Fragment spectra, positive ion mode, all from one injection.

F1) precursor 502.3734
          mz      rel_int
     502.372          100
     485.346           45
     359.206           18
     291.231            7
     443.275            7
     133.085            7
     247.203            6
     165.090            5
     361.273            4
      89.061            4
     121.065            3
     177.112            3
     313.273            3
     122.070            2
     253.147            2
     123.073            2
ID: Ion C27H52NO7+, likely [M+NH4]+ of C27H48O7; structure open. Likely class: Benzene and substituted derivatives. (p = 0.89). RT 1.6 min.
Annotated peaks: 502.372 C27H52NO7+ precursor | 485.346 C27H49O7+ (NH3 lost) | 359.206 C18H31O7+ (C9H21N lost) | 313.273 C19H37O3+ (C8H15NO4 lost) | 247.203 C17H27O+ | 165.090 C10H13O2+ | 121.065 C8H9O+
Ranked candidates for C27H48O7 [M+NH4]+: CCCCCCC(C)(C)c1ccc(OCCOCCOCCOCCOCCOCCO)cc1 (13%) | CCCCCCCCCc1ccc(OCCOCCOCCOCCOCCOCCO)cc1 (12%) | something else (75%)

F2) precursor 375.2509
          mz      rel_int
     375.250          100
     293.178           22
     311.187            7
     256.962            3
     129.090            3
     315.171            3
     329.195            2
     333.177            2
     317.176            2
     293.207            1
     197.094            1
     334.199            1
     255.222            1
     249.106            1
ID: Ion formula C21H36NaO4+; adduct and structure open. This ion alone may not settle the call. RT 1.6 min.

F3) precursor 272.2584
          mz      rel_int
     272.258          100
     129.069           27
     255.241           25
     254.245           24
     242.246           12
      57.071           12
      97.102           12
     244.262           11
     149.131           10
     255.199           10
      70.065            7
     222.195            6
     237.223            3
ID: Ion formula C16H34NO2+; adduct and structure open. RT 1.6 min.

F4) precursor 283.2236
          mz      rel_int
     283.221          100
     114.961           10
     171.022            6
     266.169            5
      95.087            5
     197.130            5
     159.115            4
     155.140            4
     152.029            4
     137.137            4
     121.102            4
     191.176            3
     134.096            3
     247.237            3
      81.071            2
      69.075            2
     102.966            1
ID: Formula: undetermined. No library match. RT 1.6 min.

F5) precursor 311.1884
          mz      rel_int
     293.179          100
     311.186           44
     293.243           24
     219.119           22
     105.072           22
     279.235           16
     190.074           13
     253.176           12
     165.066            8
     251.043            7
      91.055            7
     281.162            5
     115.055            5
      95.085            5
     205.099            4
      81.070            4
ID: By mass alone: 91.055 C7H7+. Candidate ion formulas, none certain: C16H28N2O2P+, score 0.51. Top candidate: [M+H]+ of C16H27N2O2P. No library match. RT 1.7 min.

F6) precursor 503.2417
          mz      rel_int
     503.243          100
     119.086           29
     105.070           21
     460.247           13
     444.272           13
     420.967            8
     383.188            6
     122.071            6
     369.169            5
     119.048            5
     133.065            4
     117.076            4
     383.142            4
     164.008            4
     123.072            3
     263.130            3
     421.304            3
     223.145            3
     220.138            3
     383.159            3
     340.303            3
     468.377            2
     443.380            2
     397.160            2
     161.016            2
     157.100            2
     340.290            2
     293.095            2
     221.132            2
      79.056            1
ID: By mass alone: 119.086 C9H11+, 105.070 C8H9+. Formula: undetermined. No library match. RT 1.7 min.

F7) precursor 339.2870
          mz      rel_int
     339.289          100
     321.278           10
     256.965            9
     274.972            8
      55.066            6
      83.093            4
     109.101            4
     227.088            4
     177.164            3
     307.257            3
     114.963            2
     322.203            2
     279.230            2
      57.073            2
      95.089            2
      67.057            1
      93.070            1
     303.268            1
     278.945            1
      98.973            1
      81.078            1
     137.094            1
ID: Ion formula probably C21H39O3+. This scan alone may not settle the call. RT 1.7 min.

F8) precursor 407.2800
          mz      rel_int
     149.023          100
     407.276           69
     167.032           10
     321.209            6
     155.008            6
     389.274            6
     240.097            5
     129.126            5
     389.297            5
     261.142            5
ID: Ion C24H39O5+, likely [M+H]+ of C24H38O5; structure open. Likely class: Benzene and substituted derivatives. (p = 0.96). RT 1.7 min.
Annotated peaks: 407.276 C24H39O5+ precursor | 167.032 C8H7O4+ | 149.023 C8H5O3+ | 129.126 C8H17O+
Ranked candidates for C24H38O5 [M+H]+: CCCCC(CC)COC(=O)c1ccccc1C(=O)OCC(CC)CC(O)CC (5%) | CCCCCCCCOC(=O)c1ccccc1C(=O)OCCCCCCCCO (in silico) (5%) | something else (90%)

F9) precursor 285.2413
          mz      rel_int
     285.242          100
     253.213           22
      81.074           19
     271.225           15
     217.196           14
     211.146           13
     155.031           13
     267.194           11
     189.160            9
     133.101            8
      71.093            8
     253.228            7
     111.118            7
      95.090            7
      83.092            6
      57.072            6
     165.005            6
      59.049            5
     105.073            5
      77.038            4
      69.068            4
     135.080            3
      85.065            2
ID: Ion formula probably C17H33O3+. This scan alone may not settle the call. RT 1.8 min.

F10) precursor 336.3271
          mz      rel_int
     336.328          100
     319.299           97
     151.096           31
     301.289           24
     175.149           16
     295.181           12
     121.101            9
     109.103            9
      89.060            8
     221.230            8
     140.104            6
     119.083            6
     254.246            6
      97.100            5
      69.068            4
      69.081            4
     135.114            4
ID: Ion formula probably C22H42NO+. (p = 0.66). RT 1.8 min.
Annotated peaks: 336.328 C22H42NO+ precursor | 319.299 C22H39O+ (NH3 lost) | 301.289 C22H37+ (H2O + NH3 lost) | 254.246 C16H32NO+ (C6H10 lost) | 175.149 C13H19+ (C9H23NO lost) | 121.101 C9H13+ | 97.100 C7H13+

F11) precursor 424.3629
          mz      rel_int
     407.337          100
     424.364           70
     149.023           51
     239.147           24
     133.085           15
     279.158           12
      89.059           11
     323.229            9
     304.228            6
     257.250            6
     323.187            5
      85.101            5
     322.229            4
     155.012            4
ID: Tentatively Laureth-5, CCCCCCCCCCCCOCCOCCOCCOCCOCCO or a related isomer (C22H46O6, [M+NH4]+). Likely class: Organooxygen compounds. (p = 0.63). RT 1.9 min.
Annotated peaks: 424.364 C22H50NO6+ precursor | 407.337 C22H47O6+ (NH3 lost) | 239.147 C10H23O6+ (C12H27N lost) | 85.101 C6H13+
Ranked candidates for C22H46O6 [M+NH4]+: Laureth-5, CCCCCCCCCCCCOCCOCCOCCOCCOCCO (63%) | CCCCCCC(C)CCCCOCCOCCOCCOCCOCCO (5%) | CCCCCCCCCC(C)COCCOCCOCCOCCOCCO (4%) | CCCCCCCCCCC(C)OCCOCCOCCOCCOCCO (4%) | something else (24%)

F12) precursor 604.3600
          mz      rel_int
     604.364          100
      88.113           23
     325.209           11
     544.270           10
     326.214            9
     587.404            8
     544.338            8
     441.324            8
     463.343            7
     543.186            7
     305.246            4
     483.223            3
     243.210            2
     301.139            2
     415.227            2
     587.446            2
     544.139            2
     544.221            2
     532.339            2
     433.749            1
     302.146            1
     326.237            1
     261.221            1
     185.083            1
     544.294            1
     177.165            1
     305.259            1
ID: Mass differences fit C2H4O2 to 544.338, C2H8NO4P to 463.343. By mass alone: 88.113 C5H14N+. Formula: undetermined. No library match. RT 1.9 min.

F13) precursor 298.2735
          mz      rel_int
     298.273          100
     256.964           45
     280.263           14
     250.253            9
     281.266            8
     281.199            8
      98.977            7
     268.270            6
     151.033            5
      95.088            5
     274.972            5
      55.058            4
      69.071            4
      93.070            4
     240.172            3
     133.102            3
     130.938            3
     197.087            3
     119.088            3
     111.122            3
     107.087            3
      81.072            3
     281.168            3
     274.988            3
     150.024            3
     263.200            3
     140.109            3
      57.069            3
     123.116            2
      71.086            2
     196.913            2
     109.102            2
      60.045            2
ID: Ion formula C18H36NO2+; adduct and structure open. RT 1.9 min.

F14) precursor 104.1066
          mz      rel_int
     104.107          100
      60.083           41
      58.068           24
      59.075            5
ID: Ion formula C5H14NO+; adduct and structure open. This scan alone may not settle the call. RT 2.0 min.

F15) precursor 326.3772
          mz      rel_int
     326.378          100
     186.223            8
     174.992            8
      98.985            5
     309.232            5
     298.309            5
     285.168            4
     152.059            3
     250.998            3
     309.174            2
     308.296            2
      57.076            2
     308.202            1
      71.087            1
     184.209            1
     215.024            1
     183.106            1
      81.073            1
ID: Tentatively Didecyl-dimethylammonium, CCCCCCCCCC[N+](C)(C)CCCCCCCCCC or a related isomer (C22H48N, [M]+). RT 2.0 min.

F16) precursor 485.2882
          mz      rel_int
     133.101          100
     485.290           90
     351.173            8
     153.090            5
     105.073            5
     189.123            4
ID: [M+H]+ of C29H40O6, probably CCCc1ccc(C2OC(C(O)CO)C3OC(c4ccc(CCC)cc4)OC(CCC)C3O2)cc1. Likely class: Benzene and substituted derivatives. This scan alone may not settle the call. (p = 0.80). RT 2.0 min.
Annotated peaks: 485.290 C29H41O6+ precursor | 153.090 C9H13O2+ | 133.101 C10H13+
Ranked candidates for C29H40O6 [M+H]+: CCCc1ccc(C2OC(C(O)CO)C3OC(c4ccc(CCC)cc4)OC(CCC)C3O2)cc1 (80%) | something else (20%)

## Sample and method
Organism or sample type: Homo sapiens
Sample metadata: genotype: GCKR P446L variant overexpression; dose: 200 uM; material: cells; strain: Huh7 Lok cell line; method: QTOF positive mode; time: 24 h; treatment: oleic acid; medium: delipidated serum DMEM
Data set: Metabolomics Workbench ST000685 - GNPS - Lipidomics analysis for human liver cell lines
